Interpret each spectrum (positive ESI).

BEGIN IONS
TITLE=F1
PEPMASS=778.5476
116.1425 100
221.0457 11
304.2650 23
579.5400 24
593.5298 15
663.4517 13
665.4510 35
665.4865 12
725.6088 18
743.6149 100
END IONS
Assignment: Fragments with one fitting formula: 116.1425 C7H18N+. No formula scored well. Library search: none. tR 7.6 min.

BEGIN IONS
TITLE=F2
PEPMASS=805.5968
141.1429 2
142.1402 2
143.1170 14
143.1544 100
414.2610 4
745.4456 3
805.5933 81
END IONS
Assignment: Ion formula probably C47H83NO7P+. The selected precursor is its M+1 isotope peak. tR 7.6 min.

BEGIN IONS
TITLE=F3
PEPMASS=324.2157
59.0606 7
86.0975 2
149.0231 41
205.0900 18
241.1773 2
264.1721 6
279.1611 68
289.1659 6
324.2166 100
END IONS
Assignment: Tentative formulas, best first: C18H30NO4+, score 0.68. The first would be C18H29NO4 as [M+H]+. Assuming C18H30NO4+: fragments: 279.1611 C16H23O4+, 149.0231 C8H5O3+. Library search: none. tR 7.8 min.

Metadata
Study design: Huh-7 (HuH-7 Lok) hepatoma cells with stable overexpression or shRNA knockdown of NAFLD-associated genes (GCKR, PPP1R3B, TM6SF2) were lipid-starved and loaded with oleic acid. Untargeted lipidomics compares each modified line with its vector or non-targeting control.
This injection: material: lipid standard mixture; method: positive mode QTOF lipidomics; run type: standard
Title: Metabolomics Workbench ST000678 - GNPS - Functional genomics study on Non Alcoholic fatty liver disease (NAFLD)
Tags: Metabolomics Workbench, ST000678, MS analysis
